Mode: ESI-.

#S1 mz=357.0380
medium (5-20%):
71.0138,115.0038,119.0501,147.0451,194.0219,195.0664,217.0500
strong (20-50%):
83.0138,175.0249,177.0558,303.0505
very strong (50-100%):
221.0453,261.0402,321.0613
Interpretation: Neutral losses: HCl to 321.0613. Best ion formula, uncertain: C15H14ClO8-. Energy setting: 27.5.

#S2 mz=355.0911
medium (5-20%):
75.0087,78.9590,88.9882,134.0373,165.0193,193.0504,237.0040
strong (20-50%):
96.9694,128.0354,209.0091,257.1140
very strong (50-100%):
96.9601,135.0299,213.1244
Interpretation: Neutral losses: H3PO4 to 257.1140. Low-mass fragments fit 128.0354 C5H6NO3-, 75.0087 C2H3O3-. Formula: undetermined. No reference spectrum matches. Energy setting: 27.5.

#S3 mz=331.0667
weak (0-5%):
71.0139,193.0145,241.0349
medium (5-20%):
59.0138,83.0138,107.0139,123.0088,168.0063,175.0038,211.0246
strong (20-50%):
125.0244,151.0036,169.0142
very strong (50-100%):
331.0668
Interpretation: Neutral losses: C6H10O5 to 169.0142, C6H12O6 to 151.0036. [M-H]- of C13H16O10; a weak lead is O=C(O)c1c(O)cc(OC2OC(CO)C(O)C(O)C2O)cc1O or something close to it. Energy setting: 27.5.
Possible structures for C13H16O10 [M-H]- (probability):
- O=C(O)c1c(O)cc(OC2OC(CO)C(O)C(O)C2O)cc1O, p=18%
- O=C(O)c1c(O)cc(O)cc1OC1OC(CO)C(O)C(O)C1O, p=5%
- none of these, p=77%

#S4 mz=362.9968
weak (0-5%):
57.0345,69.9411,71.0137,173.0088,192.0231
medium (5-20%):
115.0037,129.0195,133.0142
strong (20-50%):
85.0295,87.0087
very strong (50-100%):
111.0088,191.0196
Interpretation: Low-mass fragments fit 111.0088 C5H3O3-, 87.0087 C3H3O3-, 85.0295 C4H5O2-. Candidate ion formulas, none certain: C8H12O14P- (score 0.78, explains 91%). The first would be C8H13O14P as [M-H]-. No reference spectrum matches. Energy setting: 27.5.

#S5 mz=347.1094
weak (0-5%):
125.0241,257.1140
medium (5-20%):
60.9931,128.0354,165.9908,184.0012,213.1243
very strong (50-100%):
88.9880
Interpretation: Candidate ion formulas, none certain: C13H19N2O9- (score 0.61, explains 79%). The first would be C13H20N2O9 as [M-H]-. Under C13H19N2O9-: main product ions: 213.1243 C10H17N2O3-, 128.0354 C5H6NO3-, 88.9880 C2HO4-, 60.9931 CHO3-. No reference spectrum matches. Energy setting: 27.5.

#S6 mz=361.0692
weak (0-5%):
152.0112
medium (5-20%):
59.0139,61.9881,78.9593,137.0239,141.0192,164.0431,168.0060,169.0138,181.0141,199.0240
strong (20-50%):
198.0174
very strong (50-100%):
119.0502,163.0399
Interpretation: [M+Cl]- of C15H18O8; a weak lead is O=C(O)C=Cc1ccccc1OC1OC(CO)C(O)C(O)C1O or something close to it. Energy setting: 27.5.
Possible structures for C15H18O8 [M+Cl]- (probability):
- O=C(O)C=Cc1ccccc1OC1OC(CO)C(O)C(O)C1O, p=64%
- O=C(O)C=Cc1ccc(OC2OC(CO)C(O)C(O)C2O)cc1, p=8%
- O=C(C=Cc1ccccc1O)OC1OC(CO)C(O)C(O)C1O, p=6%
- Coumaroyl Hexoside, O=C(C=Cc1ccc(O)cc1)OC1OC(CO)C(O)C(O)C1O, p=3%
- none of these, p=19%

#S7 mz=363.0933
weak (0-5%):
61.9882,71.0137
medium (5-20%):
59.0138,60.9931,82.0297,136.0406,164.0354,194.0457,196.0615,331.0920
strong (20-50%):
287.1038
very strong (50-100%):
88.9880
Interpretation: Best ion formula, uncertain: C14H19O11-. Energy setting: 27.5.

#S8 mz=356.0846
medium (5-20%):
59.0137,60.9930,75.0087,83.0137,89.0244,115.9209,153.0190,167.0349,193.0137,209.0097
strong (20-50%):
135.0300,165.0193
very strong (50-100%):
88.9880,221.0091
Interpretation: Low-mass fragments fit 89.0244 C3H5O3-, 83.0137 C4H3O2-, 75.0087 C2H3O3-. Formula: undetermined. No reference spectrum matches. Energy setting: 27.5.

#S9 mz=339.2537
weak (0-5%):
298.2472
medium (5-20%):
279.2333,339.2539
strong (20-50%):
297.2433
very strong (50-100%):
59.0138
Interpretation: Neutral losses: C2H2O to 297.2433. [M-H]- of C20H36O4; a weak lead is 8-acetyloxyoctadec-9-enoic acid, CCCCCCCCC=CC(CCCCCCC(=O)O)OC(C)=O or something close to it. Energy setting: 27.5.
Possible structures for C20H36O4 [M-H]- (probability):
- 8-acetyloxyoctadec-9-enoic acid, CCCCCCCCC=CC(CCCCCCC(=O)O)OC(C)=O, p=18%
- 12-acetyloxyoctadec-9-enoic acid, CCCCCCC(CC=CCCCCCCCC(=O)O)OC(C)=O, p=14%
- 10-acetyloxyoctadec-8-enoic acid, CCCCCCCCC(C=CCCCCCCC(=O)O)OC(C)=O, p=9%
- 9-acetyloxyoctadec-12-enoic acid, CCCCCC=CCCC(CCCCCCCC(=O)O)OC(C)=O, p=6%
- 2-acetyloxyoctadec-9-enoic acid, CCCCCCCCC=CCCCCCCC(OC(C)=O)C(=O)O, p=6%
- none of these, p=47%

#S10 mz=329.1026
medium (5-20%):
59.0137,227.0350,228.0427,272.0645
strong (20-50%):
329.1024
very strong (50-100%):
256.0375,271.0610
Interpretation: Fragment formulas: 271.0610 C15H11O5-, 227.0350 C13H7O4-, 59.0137 C2H3O2-. Tentatively COc1cc(O)c2c(O)c3c(cc2c1)CC(O)(CC(C)=O)CC3=O (C18H18O6, [M-H]-). Energy setting: 27.5.
Possible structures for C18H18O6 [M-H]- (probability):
- COc1cc(O)c2c(O)c3c(cc2c1)CC(O)(CC(C)=O)CC3=O, p=62%
- COc1cc(OC)c2c(O)c3c(c(OC(C)=O)c2c1)C=C(C)OC3, p=8%
- none of these, p=30%

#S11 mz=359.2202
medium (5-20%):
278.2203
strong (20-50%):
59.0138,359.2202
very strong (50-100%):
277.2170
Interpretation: Low-mass fragments fit 59.0138 C2H3O2-. Candidate ion formulas, none certain: C20H30F3O2- (score 0.09, explains 72%). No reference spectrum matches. Energy setting: 27.5.

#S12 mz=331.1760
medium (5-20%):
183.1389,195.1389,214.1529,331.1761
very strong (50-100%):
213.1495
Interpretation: Candidate ion formulas, none certain: C16H27O7- (score 0.89, explains 80%). The first would be C16H28O7 as [M-H]-. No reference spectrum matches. Energy setting: 27.5.

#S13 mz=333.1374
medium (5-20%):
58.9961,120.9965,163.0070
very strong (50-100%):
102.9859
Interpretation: Candidate ion formulas, none certain: C15H25O6S- (score 0.86, explains 96%). The first would be C15H26O6S as [M-H]-. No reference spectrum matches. Energy setting: 27.5.

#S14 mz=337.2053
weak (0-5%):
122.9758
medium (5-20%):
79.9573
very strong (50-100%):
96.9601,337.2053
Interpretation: Likely 2-tetradecoxyethyl hydrogen sulfate, CCCCCCCCCCCCCCOCCOS(=O)(=O)O or a close isomer (C16H34O5S, [M-H]-). Class: Organic sulfuric acids and derivatives. Energy setting: 27.5.
Possible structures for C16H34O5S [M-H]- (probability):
- 2-tetradecoxyethyl hydrogen sulfate, CCCCCCCCCCCCCCOCCOS(=O)(=O)O, p=79%
- none of these, p=21%

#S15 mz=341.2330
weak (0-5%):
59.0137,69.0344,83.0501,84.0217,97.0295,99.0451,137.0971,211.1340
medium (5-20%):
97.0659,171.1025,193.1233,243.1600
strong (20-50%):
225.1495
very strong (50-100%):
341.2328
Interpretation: A weak lead: FA 18:2;O3 methyl ester, C19H34O5, [M-H]-. Energy setting: 27.5.

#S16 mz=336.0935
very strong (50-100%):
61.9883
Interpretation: Best ion formula, uncertain: C12H18NO10-. Energy setting: 27.5.

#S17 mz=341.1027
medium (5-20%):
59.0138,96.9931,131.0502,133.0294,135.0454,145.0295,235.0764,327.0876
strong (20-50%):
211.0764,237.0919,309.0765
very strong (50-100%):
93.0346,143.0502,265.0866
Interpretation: Neutral losses: CH4O to 309.0765. Fragment formulas: 309.0765 C18H13O5-, 265.0866 C17H13O3-, 237.0919 C16H13O2-, 211.0764 C14H11O2-, 143.0502 C10H7O-, 93.0346 C6H5O-. [M-H]- of C19H18O6; a weak lead is COC(=O)C1C(C(=O)O)C(c2ccc(O)cc2)C1c1ccc(O)cc1 or something close to it. Energy setting: 27.5.
Possible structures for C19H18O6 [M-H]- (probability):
- COC(=O)C1C(C(=O)O)C(c2ccc(O)cc2)C1c1ccc(O)cc1, p=15%
- COC(=O)C1C(c2ccc(O)cc2)C(C(=O)O)C1c1ccc(O)cc1, p=6%
- none of these, p=79%

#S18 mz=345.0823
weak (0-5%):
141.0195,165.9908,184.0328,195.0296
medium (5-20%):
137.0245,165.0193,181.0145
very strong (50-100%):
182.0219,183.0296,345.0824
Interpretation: Neutral losses: C6H10O5 to 183.0296. Peaks explained: 195.0296 C9H7O5-, 183.0296 C8H7O5-, 181.0145 C8H5O5-, 165.0193 C8H5O4-, 141.0195 C6H5O4-, 137.0245 C7H5O3-. [M-H]- of C14H18O10; a weak lead is CC(=O)c1c(O)cc(O)c(O)c1OC1OC(CO)C(O)C(O)C1O or something close to it. Energy setting: 27.5.
Possible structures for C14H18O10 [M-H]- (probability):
- CC(=O)c1c(O)cc(O)c(O)c1OC1OC(CO)C(O)C(O)C1O, p=14%
- CC(=O)c1c(O)cc(O)c(OC2OC(CO)C(O)C(O)C2O)c1O, p=9%
- CC(=O)c1c(OC2OC(CO)C(O)C(O)C2O)cc(O)c(O)c1O (in silico), p=4%
- none of these, p=73%

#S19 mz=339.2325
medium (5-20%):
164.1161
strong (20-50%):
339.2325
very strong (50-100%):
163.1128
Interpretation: Likely 2,2`-Methylenebis(6-tert-butyl-p-cresol), Cc1cc(Cc2cc(C)cc(C(C)(C)C)c2O)c(O)c(C(C)(C)C)c1 or a close isomer (C23H32O2, [M-H]-). Class: Benzene and substituted derivatives. Energy setting: 27.5.
Possible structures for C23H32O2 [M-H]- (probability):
- 2,2`-Methylenebis(6-tert-butyl-p-cresol), Cc1cc(Cc2cc(C)cc(C(C)(C)C)c2O)c(O)c(C(C)(C)C)c1, p=48%
- 2-[(2-hydroxy-5-pentylphenyl)methyl]-4-pentylphenol, CCCCCc1ccc(O)c(Cc2cc(CCCCC)ccc2O)c1, p=3%
- none of these, p=49%

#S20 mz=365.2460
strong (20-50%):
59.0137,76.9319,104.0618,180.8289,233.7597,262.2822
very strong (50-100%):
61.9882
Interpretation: Low-mass fragments fit 59.0137 C2H3O2-. Candidate ion formulas, none certain: C20H33N2O4- (score 0.08, explains 39%). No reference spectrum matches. Energy setting: 27.5.

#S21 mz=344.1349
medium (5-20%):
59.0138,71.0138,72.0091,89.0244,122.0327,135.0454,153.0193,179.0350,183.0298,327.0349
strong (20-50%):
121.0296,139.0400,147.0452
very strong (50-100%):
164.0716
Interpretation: Neutral losses: C6H12O6 to 164.0716. Candidate ion formulas, none certain: C15H22NO8- (score 0.89, explains 83%). Under C15H22NO8-: peaks explained: 164.0716 C9H10NO2-, 147.0452 C9H7O2-, 139.0400 C7H7O3-. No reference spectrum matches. Energy setting: 27.5.

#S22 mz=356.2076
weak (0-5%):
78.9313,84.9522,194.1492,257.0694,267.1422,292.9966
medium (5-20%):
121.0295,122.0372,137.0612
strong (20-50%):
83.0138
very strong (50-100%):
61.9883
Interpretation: Low-mass fragments fit 83.0138 C4H3O2-. Candidate ion formulas, none certain: C18H30NO6- (score 0.79, explains 67%). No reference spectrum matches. Energy setting: 27.5.

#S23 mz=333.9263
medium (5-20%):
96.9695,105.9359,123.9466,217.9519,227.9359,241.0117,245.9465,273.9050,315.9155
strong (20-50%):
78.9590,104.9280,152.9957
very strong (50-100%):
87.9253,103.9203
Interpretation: Likely inorganic or metal-containing ion. Energy setting: 27.5.

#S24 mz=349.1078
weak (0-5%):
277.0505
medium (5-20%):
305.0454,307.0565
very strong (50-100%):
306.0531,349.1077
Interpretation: Best ion formula, uncertain: C21H17O5-. Energy setting: 27.5.
Possible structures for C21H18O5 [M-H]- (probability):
- Brasiliquinone C, CCC1CC(=O)c2c(cc(O)c3c2C(=O)c2cccc(OC)c2C3=O)C1, p=20%
- CCOc1cc2c(-c3cc4cccc(OC)c4o3)cc(=O)oc2cc1C, p=8%
- CCC1CCc2c(cc3c(c2O)C(=O)c2c(O)cccc2C3=O)C1C=O, p=5%
- none of these, p=67%

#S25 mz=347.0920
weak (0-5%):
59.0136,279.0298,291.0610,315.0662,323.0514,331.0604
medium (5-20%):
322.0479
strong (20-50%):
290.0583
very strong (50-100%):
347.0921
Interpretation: Best ion formula, uncertain: C21H15O5-. Energy setting: 27.5.
Possible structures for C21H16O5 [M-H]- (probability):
- CC(=O)COc1cc2c(-c3cc4ccccc4o3)cc(=O)oc2cc1C, p=34%
- CCOc1ccc(C2CC(=O)OC3=C2C(=O)c2ccccc2C3=O)cc1, p=7%
- CC(=O)COc1ccc2c(c1)OC(=CC1=Cc3ccccc3OC1)C2=O, p=5%
- none of these, p=54%

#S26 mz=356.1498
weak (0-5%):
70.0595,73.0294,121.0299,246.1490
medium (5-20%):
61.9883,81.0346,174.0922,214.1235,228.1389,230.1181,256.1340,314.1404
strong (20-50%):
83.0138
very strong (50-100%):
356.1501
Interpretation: Neutral losses: C2H2O to 314.1404. Best ion formula, uncertain: C20H22NO5-. Energy setting: 27.5.

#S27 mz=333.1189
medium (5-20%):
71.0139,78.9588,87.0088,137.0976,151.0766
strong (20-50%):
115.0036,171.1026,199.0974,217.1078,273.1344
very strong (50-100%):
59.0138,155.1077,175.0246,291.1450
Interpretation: Low-mass fragments fit 137.0976 C9H13O-, 115.0036 C4H3O4-, 59.0138 C2H3O2-. Formula: undetermined. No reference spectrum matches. Energy setting: 27.5.

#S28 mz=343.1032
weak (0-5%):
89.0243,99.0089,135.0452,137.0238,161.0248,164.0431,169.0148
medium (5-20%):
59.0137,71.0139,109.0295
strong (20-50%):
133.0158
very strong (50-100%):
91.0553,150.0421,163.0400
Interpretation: Neutral losses: C6H12O6 to 163.0400. Ion C15H19O9-, likely [M-H]- of C15H20O9; structure open. Energy setting: 27.5.

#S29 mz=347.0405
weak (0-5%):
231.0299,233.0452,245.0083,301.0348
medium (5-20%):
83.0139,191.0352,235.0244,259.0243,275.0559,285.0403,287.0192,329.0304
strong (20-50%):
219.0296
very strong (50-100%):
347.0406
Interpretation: Neutral losses: H2O to 329.0304, CH2O2 to 301.0348, C2H4O2 to 287.0192. Best ion formula, uncertain: C16H11O9-. Energy setting: 27.5.

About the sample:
Organism listed for the study: Pleuropterus multiflorus
Acquired on: Q Exactive
Data set: Reference metabolome of Pleuropterus multiflorus, several tissues, redundant spectra removed
